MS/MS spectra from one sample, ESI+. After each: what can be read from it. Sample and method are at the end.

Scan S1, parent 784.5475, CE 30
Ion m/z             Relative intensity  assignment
91.0540             38                  C7H7+
93.0696             32                  C7H9+
95.0852             29                  C7H11+
117.0696            28                  C9H9+
119.0854            35                  C9H11+
131.0853            42                  C10H11+
145.1009            22                  C11H13+
184.0733            100
359.2575            74                  C23H35O3+
643.4709            92                  C39H66NO4P+•
Assignment: Tentative composition C41H80NNaO9P+. This ion alone may not settle the call. The spectrum may be mixed. RT = 420 s

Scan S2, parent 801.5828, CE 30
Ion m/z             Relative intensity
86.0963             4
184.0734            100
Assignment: Tentatively the lipid PC 36:3;O (C44H82NO9P, [M+H]+). What was isolated is the M+1 isotope of that ion. RT = 420 s

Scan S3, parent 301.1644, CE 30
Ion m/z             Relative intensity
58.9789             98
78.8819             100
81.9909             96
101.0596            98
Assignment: Tentative composition C15H25O6+. This ion alone may not settle the call. Some main peaks are unassigned, so the spectrum may be mixed. RT = 420 s

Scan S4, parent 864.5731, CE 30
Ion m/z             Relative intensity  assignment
94.3124             10
131.2971            14
145.2890            12
146.9819            12                  C2H5NaO4P+
184.0732            100
Assignment: Tentative composition C46H84NNaO10P+. This ion alone may not settle the call. RT = 420 s

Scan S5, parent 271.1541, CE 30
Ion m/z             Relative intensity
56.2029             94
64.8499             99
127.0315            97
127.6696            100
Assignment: Tentative composition C14H23O5+. This ion alone may not settle the call. Some main peaks are unassigned, so the spectrum may be mixed. The spectrum may be mixed. RT = 420 s

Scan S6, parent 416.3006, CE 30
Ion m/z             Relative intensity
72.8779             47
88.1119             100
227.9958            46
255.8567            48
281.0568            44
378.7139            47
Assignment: Tentative composition C22H42NO6+. A better scan would help confirm this. Some main peaks are unassigned, so the spectrum may be mixed. The spectrum may be mixed. RT = 420 s

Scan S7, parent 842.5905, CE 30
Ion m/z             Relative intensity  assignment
184.0732            100                 C5H15NO4P+
185.0778            4
Assignment: Tentative composition C46H85NO10P+. RT = 421 s

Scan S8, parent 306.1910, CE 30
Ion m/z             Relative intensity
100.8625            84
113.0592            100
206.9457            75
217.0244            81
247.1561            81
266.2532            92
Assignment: Tentative composition C14H28NO6+. A better scan would help confirm this. Some main peaks are unassigned, so the spectrum may be mixed. RT = 421 s

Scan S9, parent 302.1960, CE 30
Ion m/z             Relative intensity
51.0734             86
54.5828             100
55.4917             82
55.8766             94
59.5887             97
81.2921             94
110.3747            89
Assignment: The ion is C15H28NO5+. A better scan would help confirm this. Some main peaks are unassigned, so the spectrum may be mixed. RT = 421 s

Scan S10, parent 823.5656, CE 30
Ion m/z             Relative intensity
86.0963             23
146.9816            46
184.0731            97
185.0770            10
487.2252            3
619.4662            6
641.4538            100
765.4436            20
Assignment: Tentatively the lipid PC 38:6;O (C46H80NO9P, [M+H]+). What was isolated is the M+1 isotope of that ion. RT = 421 s

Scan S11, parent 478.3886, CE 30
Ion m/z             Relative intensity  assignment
51.8536             32
57.1516             32
88.1120             100                 C5H14N+
97.0643             42                  C6H9O+
188.5511            33
Assignment: Tentative composition C29H52NO4+. A better scan would help confirm this. The spectrum may be mixed. RT = 421 s

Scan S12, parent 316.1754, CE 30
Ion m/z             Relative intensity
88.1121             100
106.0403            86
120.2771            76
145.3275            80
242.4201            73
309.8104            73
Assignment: Tentative composition C15H26NO6+. A better scan would help confirm this. Some main peaks are unassigned, so the spectrum may be mixed. The spectrum may be mixed. RT = 422 s

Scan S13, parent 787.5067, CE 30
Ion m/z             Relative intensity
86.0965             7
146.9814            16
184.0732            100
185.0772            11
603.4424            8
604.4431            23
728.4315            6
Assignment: Tentative composition C43H74NNaO8P+. Class: Glycerophospholipids. What was isolated is the M+1 isotope of that ion. The spectrum may be mixed. RT = 422 s

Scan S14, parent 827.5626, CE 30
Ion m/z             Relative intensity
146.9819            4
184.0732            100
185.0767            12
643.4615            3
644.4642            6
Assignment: The ion is C45H81NO10P+. Class: Glycerophospholipids. What was isolated is the M+1 isotope of that ion. The spectrum may be mixed. RT = 422 s

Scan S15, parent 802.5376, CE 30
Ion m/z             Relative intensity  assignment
86.0963             3
184.0733            100                 C5H15NO4P+
Assignment: Likely formula C46H76NO8P ([M+H]+, ion C46H77NO8P+). Class: Glycerophospholipids. RT = 422 s

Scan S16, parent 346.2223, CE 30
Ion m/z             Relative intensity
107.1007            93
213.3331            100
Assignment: Tentative composition C17H32NO6+. A better scan would help confirm this. Some main peaks are unassigned, so the spectrum may be mixed. RT = 422 s

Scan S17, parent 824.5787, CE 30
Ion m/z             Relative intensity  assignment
146.9816            54
184.0731            22                  C5H15NO4P+
619.4717            8
641.4535            100                 C36H66O7P+ (C10H17NO2 lost)
642.4571            13
765.4460            21
766.4500            3
Assignment: Probably PC 38:5;O, C46H82NO9P, as [M+H]+. A better scan would help confirm this. The spectrum may be mixed. RT = 422 s

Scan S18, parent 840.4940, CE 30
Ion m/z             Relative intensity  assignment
162.9552            15                  C2H5KO4P+
184.0732            100
185.0761            6
781.4229            10
Assignment: Probably PC 38:8, C46H76NO8P, as [M+K]+. This ion alone may not settle the call. RT = 423 s

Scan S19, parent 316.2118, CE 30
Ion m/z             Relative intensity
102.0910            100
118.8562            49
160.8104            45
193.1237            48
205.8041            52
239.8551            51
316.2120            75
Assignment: Tentative composition C16H30NO5+. A better scan would help confirm this. Some main peaks are unassigned, so the spectrum may be mixed. The spectrum may be mixed. RT = 423 s

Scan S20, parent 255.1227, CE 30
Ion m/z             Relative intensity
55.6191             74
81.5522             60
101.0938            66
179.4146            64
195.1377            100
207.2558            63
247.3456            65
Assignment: Tentative composition C13H19O5+. A better scan would help confirm this. Some main peaks are unassigned, so the spectrum may be mixed. The spectrum may be mixed. RT = 423 s

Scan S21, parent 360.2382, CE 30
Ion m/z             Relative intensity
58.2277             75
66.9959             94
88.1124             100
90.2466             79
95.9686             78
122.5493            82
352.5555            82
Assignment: Tentative composition C18H34NO6+. A better scan would help confirm this. Some main peaks are unassigned, so the spectrum may be mixed. The spectrum may be mixed. RT = 423 s

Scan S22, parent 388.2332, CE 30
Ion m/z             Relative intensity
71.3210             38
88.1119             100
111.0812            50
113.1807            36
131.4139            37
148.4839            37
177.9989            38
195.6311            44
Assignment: Tentative composition C19H34NO7+. A better scan would help confirm this. Some main peaks are unassigned, so the spectrum may be mixed. The spectrum may be mixed. RT = 423 s

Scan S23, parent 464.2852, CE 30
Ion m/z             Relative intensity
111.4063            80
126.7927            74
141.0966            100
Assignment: Tentative composition C22H42NO9+. This ion alone may not settle the call. Some main peaks are unassigned, so the spectrum may be mixed. The spectrum may be mixed. RT = 423 s

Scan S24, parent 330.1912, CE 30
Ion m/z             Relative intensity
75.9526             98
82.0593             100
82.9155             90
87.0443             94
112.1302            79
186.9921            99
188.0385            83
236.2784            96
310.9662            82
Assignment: Tentative composition C16H28NO6+. Some main peaks are unassigned, so the spectrum may be mixed. The spectrum may be mixed. RT = 423 s

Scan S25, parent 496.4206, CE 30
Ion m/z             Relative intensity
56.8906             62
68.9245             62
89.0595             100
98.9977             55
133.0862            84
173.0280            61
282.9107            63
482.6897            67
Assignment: Tentative composition C26H58NO7+. Some main peaks are unassigned, so the spectrum may be mixed. The spectrum may be mixed. RT = 423 s

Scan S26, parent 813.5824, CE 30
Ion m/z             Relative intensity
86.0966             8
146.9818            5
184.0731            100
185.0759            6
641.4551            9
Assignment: Tentative composition C45H83NO9P+. The spectrum may be mixed. RT = 423 s

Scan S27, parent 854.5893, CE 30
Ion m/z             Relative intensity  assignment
184.0732            100                 C5H15NO4P+
185.0753            4
Assignment: Tentatively the lipid PS 41:4 (C47H84NO10P, [M+H]+). A better scan would help confirm this. RT = 424 s

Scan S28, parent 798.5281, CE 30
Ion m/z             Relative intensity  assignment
86.0963             4
102.0912            5                   C5H12NO+
131.0848            4
184.0732            100                 C5H15NO4P+
202.1087            4
306.9599            3
341.3058            7
Assignment: Likely formula C43H76NO10P ([M+H]+, ion C43H77NO10P+). Class: Glycerophospholipids. RT = 424 s

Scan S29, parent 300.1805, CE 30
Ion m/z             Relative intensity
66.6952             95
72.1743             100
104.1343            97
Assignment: Tentative composition C15H26NO5+. A better scan would help confirm this. Some main peaks are unassigned, so the spectrum may be mixed. RT = 424 s

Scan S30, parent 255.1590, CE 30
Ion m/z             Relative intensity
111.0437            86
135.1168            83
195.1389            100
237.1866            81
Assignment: Tentative composition C14H23O4+. A better scan would help confirm this. RT = 424 s

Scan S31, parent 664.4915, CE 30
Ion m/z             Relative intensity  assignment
184.0732            100                 C5H15NO4P+
241.9171            3
496.2658            4
541.1752            5
Assignment: Probably PC 27:0, C35H70NO8P, as [M+H]+. RT = 424 s

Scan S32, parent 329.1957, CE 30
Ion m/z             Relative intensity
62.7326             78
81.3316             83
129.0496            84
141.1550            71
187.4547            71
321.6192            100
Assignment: Tentative composition C17H29O6+. This ion alone may not settle the call. Some main peaks are unassigned, so the spectrum may be mixed. RT = 425 s

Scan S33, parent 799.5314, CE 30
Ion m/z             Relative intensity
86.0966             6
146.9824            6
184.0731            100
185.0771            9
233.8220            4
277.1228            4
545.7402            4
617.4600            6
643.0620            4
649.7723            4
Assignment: Probably PS 37:4, C43H76NO10P, as [M+H]+. What was isolated is the M+1 isotope of that ion. RT = 425 s

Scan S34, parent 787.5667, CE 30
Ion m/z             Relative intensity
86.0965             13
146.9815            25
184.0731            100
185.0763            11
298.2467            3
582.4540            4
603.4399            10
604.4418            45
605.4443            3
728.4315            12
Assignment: Tentative composition C43H81NO9P+. The spectrum may be mixed. RT = 425 s

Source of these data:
Organism: Caenorhabditis elegans
Mass spectrometer: Thermo Orbitrap ID-X Tribrid
Run details: time: day 1 adult; medium: NGM plates with OP50, 51 mM NaCl; genotype: osm-8(dr170) ptr-23(dr180) double mutant; material: whole worms (day 1 adults); method: positive mode lipidomics, C18; chromatography: Reversed phase; Thermo Accucore Vanquish C18+ UHPLC (100 x 2.1mm, 1.5um)
Dataset: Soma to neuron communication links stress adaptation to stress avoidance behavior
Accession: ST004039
